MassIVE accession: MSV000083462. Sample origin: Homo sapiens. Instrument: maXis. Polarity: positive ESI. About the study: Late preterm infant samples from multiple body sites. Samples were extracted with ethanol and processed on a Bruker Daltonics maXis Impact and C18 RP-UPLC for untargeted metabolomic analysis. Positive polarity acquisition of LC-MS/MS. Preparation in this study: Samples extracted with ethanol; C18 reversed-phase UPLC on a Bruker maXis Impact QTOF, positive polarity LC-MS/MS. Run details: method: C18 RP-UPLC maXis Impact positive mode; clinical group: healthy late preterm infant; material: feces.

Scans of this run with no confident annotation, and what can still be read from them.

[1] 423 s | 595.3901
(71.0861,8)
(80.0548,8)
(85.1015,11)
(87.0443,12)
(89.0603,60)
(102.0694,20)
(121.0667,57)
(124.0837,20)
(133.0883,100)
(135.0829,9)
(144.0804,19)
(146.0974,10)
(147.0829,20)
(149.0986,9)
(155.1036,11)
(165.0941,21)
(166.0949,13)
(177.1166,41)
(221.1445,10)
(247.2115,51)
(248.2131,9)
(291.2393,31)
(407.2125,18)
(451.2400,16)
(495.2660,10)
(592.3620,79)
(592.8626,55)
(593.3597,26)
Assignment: Ion formula probably C31H56NaO9+. This ion alone may not settle the call.

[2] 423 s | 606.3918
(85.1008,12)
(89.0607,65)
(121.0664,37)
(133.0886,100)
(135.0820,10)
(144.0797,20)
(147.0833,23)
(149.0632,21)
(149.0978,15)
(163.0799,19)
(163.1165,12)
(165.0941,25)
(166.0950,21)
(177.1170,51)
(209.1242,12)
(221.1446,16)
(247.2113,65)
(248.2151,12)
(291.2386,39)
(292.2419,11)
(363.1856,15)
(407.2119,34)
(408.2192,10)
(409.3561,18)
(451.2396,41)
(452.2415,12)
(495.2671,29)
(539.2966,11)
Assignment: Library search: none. No formula scored well. Low-mass fragments fit 89.0607 C4H9O2+, 85.1008 C6H13+. Often a marker: 89.0607 (polyethylene glycol unit); isomers are possible.

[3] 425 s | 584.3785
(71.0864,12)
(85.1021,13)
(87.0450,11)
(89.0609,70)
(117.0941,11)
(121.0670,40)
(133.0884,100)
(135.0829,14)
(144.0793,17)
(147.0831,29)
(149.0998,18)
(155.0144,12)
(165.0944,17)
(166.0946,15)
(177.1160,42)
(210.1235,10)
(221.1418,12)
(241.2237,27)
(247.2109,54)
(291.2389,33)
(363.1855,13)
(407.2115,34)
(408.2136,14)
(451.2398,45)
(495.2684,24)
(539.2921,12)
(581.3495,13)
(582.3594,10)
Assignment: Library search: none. No formula scored well. Low-mass fragments fit 89.0609 C4H9O2+, 87.0450 C4H7O2+, 85.1021 C6H13+, 71.0864 C5H11+. Often a marker: 89.0609 (polyethylene glycol unit); isomers are possible.

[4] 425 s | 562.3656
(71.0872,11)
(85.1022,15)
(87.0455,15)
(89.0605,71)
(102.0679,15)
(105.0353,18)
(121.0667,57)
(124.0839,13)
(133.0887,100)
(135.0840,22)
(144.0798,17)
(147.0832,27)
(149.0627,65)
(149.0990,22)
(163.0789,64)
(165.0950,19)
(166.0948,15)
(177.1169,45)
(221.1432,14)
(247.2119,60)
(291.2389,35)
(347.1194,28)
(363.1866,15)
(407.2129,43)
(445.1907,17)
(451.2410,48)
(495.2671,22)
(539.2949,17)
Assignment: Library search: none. No formula scored well. Low-mass fragments fit 89.0605 C4H9O2+, 87.0455 C4H7O2+, 85.1022 C6H13+, 71.0872 C5H11+. Often a marker: 89.0605 (polyethylene glycol unit); isomers are possible.

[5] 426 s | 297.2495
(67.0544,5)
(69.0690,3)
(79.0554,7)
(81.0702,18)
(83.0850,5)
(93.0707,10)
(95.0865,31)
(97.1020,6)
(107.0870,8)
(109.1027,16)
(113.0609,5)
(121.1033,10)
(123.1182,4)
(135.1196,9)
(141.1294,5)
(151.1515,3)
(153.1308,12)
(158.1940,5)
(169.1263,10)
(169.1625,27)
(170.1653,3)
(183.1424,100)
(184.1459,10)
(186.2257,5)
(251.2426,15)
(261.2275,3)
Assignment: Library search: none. No formula scored well. Neutral losses: CH2O2 to 251.2426. Low-mass fragments fit 97.1020 C7H13+, 95.0865 C7H11+, 93.0707 C7H9+, 79.0554 C6H7+.

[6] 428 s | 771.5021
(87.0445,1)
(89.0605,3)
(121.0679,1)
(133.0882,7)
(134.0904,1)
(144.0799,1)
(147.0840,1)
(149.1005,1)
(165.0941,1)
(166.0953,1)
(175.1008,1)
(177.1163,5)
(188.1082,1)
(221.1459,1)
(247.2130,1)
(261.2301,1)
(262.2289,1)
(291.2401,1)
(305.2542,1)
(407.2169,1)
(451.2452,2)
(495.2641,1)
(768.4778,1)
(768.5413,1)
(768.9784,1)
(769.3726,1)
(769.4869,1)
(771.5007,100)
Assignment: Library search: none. No formula scored well. Low-mass fragments fit 89.0605 C4H9O2+, 87.0445 C4H7O2+. Often a marker: 89.0605 (polyethylene glycol unit); isomers are possible.

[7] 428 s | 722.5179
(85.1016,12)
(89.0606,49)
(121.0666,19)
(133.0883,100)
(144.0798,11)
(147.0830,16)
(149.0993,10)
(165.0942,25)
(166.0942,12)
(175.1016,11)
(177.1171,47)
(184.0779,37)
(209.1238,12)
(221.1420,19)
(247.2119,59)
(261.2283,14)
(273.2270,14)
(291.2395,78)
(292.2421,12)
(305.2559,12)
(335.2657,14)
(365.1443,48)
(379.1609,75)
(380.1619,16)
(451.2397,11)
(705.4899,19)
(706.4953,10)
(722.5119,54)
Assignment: Ion formula probably C37H72NO12+. This scan alone may not settle the call.
Peaks:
  85.1016: C6H13+
  89.0606: C4H9O2+
  121.0666: C8H9O+
  184.0779: C12H10NO+
  365.1443: C15H25O10+
  379.1609: C16H27O10+
  722.5119: C37H72NO12+ precursor

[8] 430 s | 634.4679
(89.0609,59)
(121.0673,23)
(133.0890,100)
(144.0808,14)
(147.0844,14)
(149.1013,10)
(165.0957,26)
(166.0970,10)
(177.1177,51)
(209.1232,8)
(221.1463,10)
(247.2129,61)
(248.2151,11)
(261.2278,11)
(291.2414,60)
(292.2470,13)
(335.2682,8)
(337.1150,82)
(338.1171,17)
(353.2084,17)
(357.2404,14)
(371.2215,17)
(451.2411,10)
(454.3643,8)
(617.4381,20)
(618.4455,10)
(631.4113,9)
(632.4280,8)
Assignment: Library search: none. No formula scored well. Neutral losses: NH3 to 617.4381. Low-mass fragments fit 89.0609 C4H9O2+. Often a marker: 89.0609 (polyethylene glycol unit); isomers are possible.

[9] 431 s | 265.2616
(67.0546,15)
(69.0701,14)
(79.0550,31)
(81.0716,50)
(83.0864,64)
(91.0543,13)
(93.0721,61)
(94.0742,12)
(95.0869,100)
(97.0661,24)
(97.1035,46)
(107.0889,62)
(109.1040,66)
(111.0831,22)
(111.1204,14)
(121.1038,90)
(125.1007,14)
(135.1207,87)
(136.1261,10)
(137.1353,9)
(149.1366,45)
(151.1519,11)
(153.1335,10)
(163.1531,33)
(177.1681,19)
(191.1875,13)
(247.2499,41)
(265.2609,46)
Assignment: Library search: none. No formula scored well. Neutral losses: H2O to 247.2499. Low-mass fragments fit 83.0864 C6H11+, 79.0550 C6H7+, 69.0701 C5H9+.

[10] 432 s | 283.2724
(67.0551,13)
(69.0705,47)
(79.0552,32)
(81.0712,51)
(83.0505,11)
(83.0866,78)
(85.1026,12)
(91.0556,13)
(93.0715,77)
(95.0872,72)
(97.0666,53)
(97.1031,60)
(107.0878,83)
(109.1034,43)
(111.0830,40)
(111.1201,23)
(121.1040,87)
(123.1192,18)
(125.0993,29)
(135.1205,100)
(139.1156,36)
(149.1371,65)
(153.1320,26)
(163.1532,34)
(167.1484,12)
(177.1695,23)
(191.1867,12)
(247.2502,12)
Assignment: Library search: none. No formula scored well. Neutral losses: 2 H2O to 247.2502. Low-mass fragments fit 83.0866 C6H11+, 81.0712 C6H9+, 79.0552 C6H7+, 69.0705 C5H9+, 67.0551 C5H7+.

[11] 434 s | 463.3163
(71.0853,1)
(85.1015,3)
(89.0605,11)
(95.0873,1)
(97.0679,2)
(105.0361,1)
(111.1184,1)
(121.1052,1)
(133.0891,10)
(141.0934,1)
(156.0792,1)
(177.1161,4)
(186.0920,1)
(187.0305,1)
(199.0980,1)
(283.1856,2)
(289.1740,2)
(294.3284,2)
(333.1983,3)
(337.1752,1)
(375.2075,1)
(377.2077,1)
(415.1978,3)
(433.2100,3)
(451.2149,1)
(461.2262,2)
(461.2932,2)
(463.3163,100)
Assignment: Ion formula probably C24H44N2NaO5+. This ion alone may not settle the call.
Peaks:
  71.0853: C5H11+
  85.1015: C6H13+
  95.0873: C7H11+
  111.1184: C8H15+
  186.0920: C12H12NO+
  199.0980: C10H15O4+
  283.1856: C14H28NaO4+ (loss of C10H16N2O)
  337.1752: C15H26N2NaO5+ (loss of C9H18)
  377.2077: C18H30N2NaO5+ (loss of C6H14)
  463.3163: C24H44N2NaO5+ precursor

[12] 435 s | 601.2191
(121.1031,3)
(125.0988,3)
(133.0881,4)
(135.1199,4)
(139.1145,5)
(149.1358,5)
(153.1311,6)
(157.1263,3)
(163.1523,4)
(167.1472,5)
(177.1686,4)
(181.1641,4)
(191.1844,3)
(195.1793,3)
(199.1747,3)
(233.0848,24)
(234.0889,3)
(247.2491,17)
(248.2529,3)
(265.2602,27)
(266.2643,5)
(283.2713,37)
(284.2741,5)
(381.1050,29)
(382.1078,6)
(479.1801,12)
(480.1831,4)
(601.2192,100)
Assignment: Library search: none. No formula scored well. Low-mass fragments fit 121.1031 C9H13+.

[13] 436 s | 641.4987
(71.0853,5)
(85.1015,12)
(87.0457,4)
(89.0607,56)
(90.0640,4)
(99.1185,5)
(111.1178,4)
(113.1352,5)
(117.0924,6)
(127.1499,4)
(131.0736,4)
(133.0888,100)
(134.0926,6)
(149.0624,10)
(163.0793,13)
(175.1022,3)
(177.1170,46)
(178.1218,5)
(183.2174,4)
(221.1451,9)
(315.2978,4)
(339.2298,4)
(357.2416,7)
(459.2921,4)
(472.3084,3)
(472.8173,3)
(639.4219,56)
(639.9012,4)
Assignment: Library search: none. No formula scored well. Low-mass fragments fit 99.1185 C7H15+, 89.0607 C4H9O2+, 85.1015 C6H13+. Often a marker: 89.0607 (polyethylene glycol unit); isomers are possible.

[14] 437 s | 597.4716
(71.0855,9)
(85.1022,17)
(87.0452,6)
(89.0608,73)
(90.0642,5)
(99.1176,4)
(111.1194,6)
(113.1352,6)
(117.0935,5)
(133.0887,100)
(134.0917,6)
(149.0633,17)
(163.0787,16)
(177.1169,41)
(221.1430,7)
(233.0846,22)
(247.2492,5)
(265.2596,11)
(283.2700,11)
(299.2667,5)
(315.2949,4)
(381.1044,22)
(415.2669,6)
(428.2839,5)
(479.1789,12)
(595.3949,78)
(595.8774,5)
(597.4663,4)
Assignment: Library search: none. No formula scored well. Low-mass fragments fit 89.0608 C4H9O2+, 87.0452 C4H7O2+, 85.1022 C6H13+, 71.0855 C5H11+. Often a marker: 89.0608 (polyethylene glycol unit); isomers are possible.

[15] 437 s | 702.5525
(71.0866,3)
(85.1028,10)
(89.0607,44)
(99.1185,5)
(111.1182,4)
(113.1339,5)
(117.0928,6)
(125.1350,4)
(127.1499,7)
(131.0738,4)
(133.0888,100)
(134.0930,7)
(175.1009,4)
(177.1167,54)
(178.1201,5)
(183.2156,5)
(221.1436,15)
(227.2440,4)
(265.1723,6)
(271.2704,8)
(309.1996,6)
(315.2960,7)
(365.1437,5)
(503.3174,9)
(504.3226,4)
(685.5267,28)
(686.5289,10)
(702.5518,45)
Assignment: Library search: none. No formula scored well. Neutral losses: NH3 to 685.5267. Low-mass fragments fit 127.1499 C9H19+, 117.0928 C6H13O2+, 89.0607 C4H9O2+, 85.1028 C6H13+. Often a marker: 89.0607 (polyethylene glycol unit); isomers are possible.

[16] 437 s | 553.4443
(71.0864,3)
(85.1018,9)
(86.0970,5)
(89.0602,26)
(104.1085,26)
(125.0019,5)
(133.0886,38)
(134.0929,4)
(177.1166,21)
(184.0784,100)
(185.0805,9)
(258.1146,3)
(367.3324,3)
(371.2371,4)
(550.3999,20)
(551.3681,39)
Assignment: Ion formula probably C28H61N2O8+. This ion alone may not settle the call. Some main peaks are unassigned, so the spectrum may be mixed.

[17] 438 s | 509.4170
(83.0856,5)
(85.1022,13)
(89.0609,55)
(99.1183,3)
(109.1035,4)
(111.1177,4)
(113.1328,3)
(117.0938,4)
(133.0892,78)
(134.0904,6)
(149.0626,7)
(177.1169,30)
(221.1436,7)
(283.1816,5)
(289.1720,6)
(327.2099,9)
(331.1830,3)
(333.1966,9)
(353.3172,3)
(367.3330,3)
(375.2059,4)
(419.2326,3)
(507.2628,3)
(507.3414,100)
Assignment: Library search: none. No formula scored well. Low-mass fragments fit 89.0609 C4H9O2+, 85.1022 C6H13+. Often a marker: 89.0609 (polyethylene glycol unit); isomers are possible.

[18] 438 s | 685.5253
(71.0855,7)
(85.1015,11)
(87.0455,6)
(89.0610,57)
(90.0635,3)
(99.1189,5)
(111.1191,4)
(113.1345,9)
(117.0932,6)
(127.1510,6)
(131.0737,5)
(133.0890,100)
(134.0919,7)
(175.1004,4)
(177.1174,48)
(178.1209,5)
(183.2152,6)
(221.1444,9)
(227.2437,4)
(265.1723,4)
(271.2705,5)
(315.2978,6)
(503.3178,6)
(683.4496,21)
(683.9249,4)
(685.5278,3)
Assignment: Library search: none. No formula scored well. Low-mass fragments fit 89.0610 C4H9O2+, 87.0455 C4H7O2+, 85.1015 C6H13+, 71.0855 C5H11+. Often a marker: 89.0610 (polyethylene glycol unit); isomers are possible.

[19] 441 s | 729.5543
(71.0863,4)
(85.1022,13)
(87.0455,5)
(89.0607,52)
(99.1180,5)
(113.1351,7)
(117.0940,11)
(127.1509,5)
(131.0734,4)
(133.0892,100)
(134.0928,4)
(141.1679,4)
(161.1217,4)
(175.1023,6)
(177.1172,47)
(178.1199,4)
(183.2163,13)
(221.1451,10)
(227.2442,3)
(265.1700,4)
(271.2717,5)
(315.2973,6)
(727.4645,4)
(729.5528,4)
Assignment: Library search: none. No formula scored well. Low-mass fragments fit 99.1180 C7H15+, 89.0607 C4H9O2+, 87.0455 C4H7O2+, 85.1022 C6H13+. Often a marker: 89.0607 (polyethylene glycol unit); isomers are possible.
